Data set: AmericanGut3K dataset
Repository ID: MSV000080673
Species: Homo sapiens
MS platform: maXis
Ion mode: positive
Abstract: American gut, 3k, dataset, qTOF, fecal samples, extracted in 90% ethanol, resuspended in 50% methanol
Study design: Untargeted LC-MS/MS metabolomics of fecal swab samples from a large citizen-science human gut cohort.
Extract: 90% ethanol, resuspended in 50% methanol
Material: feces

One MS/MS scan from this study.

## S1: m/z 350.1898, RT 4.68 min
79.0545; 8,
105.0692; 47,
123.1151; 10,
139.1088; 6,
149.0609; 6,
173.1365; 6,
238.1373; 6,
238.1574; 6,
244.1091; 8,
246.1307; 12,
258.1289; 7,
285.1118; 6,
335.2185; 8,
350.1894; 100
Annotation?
By mass alone: 105.0692 C8H9+, 79.0545 C6H7+.
